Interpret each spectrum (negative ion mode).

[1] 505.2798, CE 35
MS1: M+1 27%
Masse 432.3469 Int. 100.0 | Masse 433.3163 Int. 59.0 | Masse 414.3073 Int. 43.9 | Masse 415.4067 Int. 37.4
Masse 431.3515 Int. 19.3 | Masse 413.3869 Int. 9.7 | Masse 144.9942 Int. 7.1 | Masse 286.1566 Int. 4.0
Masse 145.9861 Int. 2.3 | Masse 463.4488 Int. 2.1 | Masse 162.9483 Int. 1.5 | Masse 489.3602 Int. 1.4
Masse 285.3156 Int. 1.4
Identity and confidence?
The ion is C28H41O8-. This scan alone may not settle the call. Much of the strong signal is not assigned to this ion. RT 4611 s.

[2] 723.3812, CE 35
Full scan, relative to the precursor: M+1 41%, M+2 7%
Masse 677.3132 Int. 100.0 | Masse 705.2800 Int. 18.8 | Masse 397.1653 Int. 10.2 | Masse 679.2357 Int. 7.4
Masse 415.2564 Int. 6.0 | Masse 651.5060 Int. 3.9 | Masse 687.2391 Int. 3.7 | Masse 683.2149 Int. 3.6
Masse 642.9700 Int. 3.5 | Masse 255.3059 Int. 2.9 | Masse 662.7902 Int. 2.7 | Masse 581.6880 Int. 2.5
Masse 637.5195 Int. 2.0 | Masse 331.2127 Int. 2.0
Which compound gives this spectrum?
Ion formula probably C34H59O16-. This scan alone may not settle the call. Much of the strong signal is not assigned to this ion. RT 4626 s.

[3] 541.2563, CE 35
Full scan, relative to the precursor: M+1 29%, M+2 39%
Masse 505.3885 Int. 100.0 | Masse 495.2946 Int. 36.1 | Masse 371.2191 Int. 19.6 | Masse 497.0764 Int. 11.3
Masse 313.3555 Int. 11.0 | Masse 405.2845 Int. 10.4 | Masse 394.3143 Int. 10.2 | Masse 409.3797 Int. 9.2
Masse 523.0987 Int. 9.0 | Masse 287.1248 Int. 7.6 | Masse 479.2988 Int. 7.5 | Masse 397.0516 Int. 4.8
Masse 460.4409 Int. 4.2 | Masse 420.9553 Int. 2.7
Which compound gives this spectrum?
Ion formula probably C28H42ClO8-. Another ion of the same compound would help confirm this. Much of the strong signal is not assigned to this ion. RT 4604 s.

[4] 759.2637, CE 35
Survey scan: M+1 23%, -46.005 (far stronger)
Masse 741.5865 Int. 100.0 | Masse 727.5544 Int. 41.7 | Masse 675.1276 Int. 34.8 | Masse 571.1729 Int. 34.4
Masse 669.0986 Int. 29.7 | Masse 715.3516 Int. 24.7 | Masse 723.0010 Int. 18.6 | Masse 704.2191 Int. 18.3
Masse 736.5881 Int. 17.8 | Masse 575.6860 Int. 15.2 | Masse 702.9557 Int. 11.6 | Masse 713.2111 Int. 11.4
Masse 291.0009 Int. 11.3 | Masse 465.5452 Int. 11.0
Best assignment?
Ion formula probably C41H43O14-. Another ion of the same compound would help confirm this. Much of the strong signal is not assigned to this ion. RT 4575 s.

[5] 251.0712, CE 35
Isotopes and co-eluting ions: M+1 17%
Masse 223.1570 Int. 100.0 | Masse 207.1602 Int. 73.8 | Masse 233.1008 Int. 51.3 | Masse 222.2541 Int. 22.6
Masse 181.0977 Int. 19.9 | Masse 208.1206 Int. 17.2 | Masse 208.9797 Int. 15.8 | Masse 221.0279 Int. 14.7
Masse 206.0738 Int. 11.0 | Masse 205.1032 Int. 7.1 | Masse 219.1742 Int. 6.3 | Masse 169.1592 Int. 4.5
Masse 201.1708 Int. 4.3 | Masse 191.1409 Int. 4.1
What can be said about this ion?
Ion formula probably C16H11O3-. RT 4627 s.

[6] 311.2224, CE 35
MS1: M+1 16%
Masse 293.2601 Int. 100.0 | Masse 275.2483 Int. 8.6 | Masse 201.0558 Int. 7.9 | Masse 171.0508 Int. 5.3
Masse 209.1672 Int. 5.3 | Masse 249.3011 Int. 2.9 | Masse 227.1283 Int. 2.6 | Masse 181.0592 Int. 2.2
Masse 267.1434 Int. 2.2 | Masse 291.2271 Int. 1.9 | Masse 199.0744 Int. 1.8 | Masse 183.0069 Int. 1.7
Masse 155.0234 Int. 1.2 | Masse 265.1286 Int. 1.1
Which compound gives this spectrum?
Ion formula probably C18H31O4-. Much of the strong signal is not assigned to this ion. RT 4608 s.

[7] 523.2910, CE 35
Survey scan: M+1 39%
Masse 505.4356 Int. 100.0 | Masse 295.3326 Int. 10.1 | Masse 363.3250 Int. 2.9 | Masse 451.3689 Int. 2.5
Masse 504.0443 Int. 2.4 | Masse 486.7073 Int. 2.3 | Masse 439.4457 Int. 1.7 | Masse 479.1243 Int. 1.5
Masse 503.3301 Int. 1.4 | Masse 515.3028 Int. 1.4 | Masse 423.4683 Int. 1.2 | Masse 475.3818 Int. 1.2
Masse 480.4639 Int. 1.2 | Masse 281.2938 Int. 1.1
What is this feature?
Ion formula probably C28H43O9-. Another ion of the same compound would help confirm this. Much of the strong signal is not assigned to this ion. RT 4614 s.

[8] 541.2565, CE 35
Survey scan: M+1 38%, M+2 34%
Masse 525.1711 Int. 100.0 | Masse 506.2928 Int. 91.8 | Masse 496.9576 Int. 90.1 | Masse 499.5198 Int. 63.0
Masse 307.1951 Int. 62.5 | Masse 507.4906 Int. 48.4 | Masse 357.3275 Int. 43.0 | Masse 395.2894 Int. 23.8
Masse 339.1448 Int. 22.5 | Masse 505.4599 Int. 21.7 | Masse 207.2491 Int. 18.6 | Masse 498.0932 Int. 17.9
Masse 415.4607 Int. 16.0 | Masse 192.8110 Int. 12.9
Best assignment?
Ion formula probably C28H42ClO8-. Another ion of the same compound would help confirm this. Much of the strong signal is not assigned to this ion. RT 4620 s.

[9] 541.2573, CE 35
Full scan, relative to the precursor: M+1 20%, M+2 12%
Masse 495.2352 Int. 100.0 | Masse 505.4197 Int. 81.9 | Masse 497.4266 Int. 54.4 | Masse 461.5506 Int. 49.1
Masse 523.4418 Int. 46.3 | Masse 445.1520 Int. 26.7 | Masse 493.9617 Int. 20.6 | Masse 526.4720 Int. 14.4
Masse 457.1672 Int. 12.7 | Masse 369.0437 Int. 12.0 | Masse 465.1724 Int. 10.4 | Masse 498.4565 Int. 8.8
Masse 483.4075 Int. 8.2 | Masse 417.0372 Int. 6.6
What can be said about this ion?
Ion formula probably C28H42ClO8-. Another ion of the same compound would help confirm this. Much of the strong signal is not assigned to this ion. RT 4602 s.

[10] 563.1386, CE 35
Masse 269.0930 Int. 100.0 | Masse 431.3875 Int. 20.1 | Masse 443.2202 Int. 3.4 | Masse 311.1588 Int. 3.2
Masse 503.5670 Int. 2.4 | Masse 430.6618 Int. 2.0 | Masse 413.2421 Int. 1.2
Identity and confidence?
Ion formula probably C26H27O14-. Another ion of the same compound would help confirm this. Much of the strong signal is not assigned to this ion. The spectrum may be mixed. RT 4583 s.

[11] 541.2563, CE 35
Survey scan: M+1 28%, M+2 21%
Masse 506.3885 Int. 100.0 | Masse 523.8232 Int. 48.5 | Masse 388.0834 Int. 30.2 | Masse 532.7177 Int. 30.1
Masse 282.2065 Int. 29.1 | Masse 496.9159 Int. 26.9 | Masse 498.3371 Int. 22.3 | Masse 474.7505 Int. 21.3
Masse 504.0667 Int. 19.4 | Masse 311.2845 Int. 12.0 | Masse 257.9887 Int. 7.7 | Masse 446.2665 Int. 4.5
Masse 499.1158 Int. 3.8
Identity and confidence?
Ion formula probably C28H42ClO8-. Another ion of the same compound would help confirm this. Much of the strong signal is not assigned to this ion. RT 4614 s.

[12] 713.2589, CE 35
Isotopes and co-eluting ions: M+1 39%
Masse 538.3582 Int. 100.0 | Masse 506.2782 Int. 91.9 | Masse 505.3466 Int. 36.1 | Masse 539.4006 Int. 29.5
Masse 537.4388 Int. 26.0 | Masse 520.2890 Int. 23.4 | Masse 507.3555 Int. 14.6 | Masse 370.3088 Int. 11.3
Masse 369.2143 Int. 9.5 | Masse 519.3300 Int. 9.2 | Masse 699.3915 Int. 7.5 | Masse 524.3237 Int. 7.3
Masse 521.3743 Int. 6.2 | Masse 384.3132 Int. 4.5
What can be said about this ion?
The ion is C40H41O12-. This scan alone may not settle the call. Much of the strong signal is not assigned to this ion. RT 4579 s.

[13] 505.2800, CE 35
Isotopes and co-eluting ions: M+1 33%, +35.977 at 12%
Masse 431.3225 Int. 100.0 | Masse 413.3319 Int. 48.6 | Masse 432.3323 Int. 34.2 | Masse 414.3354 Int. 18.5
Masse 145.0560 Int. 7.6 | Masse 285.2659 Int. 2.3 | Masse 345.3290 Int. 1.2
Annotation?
The ion is C28H41O8-. This scan alone may not settle the call. Much of the strong signal is not assigned to this ion. RT 4600 s.

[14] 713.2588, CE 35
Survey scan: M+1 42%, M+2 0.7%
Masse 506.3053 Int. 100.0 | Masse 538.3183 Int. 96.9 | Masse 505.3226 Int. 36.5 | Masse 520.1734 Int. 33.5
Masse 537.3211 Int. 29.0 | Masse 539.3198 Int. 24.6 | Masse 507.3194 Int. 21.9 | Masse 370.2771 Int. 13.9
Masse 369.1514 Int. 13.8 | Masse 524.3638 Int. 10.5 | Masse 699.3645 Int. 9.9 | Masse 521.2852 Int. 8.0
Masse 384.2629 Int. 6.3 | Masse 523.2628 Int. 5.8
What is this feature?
The ion is C40H41O12-. This scan alone may not settle the call. Much of the strong signal is not assigned to this ion. RT 4575 s.

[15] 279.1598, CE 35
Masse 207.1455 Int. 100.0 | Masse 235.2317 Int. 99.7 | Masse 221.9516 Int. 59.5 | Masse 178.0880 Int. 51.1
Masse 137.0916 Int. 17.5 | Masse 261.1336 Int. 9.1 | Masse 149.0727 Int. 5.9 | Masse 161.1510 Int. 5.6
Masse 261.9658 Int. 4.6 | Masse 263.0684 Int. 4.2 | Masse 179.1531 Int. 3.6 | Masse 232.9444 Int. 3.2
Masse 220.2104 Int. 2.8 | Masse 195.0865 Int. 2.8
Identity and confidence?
Ion formula probably C16H23O4-. Much of the strong signal is not assigned to this ion. RT 4608 s.

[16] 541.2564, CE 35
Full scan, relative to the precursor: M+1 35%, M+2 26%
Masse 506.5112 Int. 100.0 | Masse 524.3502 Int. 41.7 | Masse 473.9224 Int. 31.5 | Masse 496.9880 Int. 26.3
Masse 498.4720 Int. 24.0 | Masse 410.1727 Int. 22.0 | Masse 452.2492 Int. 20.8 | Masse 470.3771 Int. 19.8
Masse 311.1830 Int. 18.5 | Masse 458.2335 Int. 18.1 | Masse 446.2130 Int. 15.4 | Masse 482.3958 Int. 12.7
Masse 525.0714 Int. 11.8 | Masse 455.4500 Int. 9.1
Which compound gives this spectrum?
Ion formula probably C28H42ClO8-. Another ion of the same compound would help confirm this. Much of the strong signal is not assigned to this ion. RT 4617 s.

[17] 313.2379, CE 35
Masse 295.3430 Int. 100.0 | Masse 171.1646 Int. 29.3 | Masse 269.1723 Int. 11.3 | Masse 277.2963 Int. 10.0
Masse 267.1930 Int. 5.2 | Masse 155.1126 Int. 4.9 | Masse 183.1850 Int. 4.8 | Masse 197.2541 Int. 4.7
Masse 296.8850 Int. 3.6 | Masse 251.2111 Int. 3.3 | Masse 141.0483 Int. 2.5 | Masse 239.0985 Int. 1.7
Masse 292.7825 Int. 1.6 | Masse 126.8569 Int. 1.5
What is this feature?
Ion formula probably C18H33O4-. This scan alone may not settle the call. Much of the strong signal is not assigned to this ion. RT 4573 s.

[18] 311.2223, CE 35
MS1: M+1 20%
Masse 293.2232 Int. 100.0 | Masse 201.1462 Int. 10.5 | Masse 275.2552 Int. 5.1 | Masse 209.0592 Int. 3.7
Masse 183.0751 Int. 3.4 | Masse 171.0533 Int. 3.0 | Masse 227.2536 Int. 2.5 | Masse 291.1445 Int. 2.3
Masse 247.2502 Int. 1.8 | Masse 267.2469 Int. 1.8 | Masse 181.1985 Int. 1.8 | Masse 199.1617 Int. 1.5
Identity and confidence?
Ion formula probably C18H31O4-. Much of the strong signal is not assigned to this ion. RT 4606 s.

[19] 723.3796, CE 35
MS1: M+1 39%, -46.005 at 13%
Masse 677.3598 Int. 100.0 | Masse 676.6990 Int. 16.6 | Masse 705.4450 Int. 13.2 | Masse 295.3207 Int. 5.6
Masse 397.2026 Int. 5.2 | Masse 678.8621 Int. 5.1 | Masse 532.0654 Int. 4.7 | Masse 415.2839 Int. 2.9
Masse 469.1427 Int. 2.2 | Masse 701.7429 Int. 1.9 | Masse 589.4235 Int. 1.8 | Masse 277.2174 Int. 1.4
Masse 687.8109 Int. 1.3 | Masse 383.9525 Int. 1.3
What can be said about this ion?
Ion formula probably C34H59O16-. This scan alone may not settle the call. Much of the strong signal is not assigned to this ion. RT 4629 s.

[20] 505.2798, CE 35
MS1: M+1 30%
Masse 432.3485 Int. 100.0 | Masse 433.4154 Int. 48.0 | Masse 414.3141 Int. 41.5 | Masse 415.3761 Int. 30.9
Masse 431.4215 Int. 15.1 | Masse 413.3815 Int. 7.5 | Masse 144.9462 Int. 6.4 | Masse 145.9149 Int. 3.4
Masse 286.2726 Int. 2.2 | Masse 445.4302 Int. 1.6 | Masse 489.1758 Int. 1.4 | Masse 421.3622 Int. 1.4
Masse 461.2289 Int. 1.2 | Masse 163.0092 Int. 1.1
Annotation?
The ion is C28H41O8-. This scan alone may not settle the call. Much of the strong signal is not assigned to this ion. RT 4608 s.

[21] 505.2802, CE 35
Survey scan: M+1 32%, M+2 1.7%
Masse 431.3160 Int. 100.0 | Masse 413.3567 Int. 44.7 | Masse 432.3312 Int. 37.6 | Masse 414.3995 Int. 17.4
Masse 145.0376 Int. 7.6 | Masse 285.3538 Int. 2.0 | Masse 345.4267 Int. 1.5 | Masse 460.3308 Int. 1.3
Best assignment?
The ion is C28H41O8-. This scan alone may not settle the call. Much of the strong signal is not assigned to this ion. RT 4598 s.

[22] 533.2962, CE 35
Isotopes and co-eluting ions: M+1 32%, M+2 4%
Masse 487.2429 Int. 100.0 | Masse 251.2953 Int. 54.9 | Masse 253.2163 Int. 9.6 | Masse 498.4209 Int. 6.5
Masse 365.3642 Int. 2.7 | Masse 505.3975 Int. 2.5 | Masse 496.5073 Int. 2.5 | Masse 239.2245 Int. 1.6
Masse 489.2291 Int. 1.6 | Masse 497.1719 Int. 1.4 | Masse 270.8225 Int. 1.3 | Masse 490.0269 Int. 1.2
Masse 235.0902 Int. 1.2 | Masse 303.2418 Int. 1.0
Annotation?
The ion is C26H45O11-. This scan alone may not settle the call. Much of the strong signal is not assigned to this ion. RT 4629 s.

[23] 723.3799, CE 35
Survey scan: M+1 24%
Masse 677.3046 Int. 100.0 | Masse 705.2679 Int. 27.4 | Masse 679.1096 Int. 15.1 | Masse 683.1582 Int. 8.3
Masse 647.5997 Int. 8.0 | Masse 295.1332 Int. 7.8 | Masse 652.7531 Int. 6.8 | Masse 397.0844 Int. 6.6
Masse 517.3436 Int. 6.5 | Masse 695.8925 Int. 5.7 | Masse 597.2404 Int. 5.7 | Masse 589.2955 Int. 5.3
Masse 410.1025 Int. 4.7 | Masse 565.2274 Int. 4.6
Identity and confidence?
Ion formula probably C34H59O16-. This scan alone may not settle the call. Much of the strong signal is not assigned to this ion. RT 4624 s.

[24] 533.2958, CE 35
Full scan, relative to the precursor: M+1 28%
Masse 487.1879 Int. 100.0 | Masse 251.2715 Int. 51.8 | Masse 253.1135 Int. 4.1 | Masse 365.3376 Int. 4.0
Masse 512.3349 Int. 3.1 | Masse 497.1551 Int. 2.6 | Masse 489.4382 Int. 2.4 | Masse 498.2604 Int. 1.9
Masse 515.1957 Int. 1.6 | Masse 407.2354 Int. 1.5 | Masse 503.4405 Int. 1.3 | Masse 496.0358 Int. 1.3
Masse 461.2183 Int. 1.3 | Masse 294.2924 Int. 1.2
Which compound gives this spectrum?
The ion is C26H45O11-. This scan alone may not settle the call. Much of the strong signal is not assigned to this ion. RT 4627 s.

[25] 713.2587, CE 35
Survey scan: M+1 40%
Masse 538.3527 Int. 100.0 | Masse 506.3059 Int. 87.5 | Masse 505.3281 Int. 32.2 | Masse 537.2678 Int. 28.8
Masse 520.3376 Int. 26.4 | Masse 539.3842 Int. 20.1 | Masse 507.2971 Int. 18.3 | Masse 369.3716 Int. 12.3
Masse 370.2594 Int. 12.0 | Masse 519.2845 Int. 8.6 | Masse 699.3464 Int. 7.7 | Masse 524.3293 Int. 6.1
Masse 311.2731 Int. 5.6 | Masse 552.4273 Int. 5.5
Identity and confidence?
The ion is C40H41O12-. This scan alone may not settle the call. Much of the strong signal is not assigned to this ion. RT 4576 s.

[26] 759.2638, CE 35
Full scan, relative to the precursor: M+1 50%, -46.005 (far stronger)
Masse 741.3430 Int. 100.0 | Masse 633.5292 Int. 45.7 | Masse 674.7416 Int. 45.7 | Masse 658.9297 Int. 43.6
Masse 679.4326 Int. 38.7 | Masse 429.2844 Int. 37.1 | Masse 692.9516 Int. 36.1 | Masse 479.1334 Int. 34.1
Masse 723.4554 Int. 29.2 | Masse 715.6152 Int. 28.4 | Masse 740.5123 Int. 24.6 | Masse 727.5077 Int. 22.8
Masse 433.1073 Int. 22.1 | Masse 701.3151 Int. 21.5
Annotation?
Ion formula probably C41H43O14-. Another ion of the same compound would help confirm this. Much of the strong signal is not assigned to this ion. RT 4579 s.

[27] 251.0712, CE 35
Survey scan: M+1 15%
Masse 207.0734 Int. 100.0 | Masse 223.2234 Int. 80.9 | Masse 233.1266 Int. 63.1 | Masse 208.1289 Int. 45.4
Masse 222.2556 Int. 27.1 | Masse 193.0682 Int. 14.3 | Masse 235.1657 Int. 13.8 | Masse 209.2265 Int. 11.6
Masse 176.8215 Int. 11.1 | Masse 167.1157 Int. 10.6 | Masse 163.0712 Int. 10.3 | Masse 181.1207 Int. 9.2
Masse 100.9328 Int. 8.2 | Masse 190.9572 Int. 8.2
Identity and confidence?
Ion formula probably C16H11O3-. This scan alone may not settle the call. RT 4621 s.

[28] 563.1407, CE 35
Masse 269.0867 Int. 100.0 <C9H17O9-> | Masse 431.2748 Int. 14.4 | Masse 503.3690 Int. 7.6 | Masse 311.0168 Int. 5.0
Masse 443.2752 Int. 2.8 | Masse 516.6306 Int. 1.3 | Masse 502.1612 Int. 1.2
Annotation?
Ion formula probably C26H27O14-. Another ion of the same compound would help confirm this. The spectrum may be mixed. RT 4585 s.

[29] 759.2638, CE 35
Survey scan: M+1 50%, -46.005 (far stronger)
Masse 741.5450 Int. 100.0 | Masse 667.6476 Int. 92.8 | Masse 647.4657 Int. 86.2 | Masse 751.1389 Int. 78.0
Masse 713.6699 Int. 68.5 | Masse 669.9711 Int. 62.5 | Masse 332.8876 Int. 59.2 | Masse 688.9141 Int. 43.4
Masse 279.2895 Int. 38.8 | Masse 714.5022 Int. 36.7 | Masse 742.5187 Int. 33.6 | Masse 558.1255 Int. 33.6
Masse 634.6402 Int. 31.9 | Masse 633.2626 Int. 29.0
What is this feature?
Ion formula probably C41H43O14-. Another ion of the same compound would help confirm this. Much of the strong signal is not assigned to this ion. RT 4580 s.

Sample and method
Listed for the study as a whole: Petroselinum crispum, blank sample
Instrument: LTQ-FT (Thermo Fisher Scientific)
Sample: tissue: shoot; organism: Petroselinum crispum; treatment: cultivation shelf grown, 15N labeled; cultivar: Paramount
Project: LC-MS analysis of parsley
Repository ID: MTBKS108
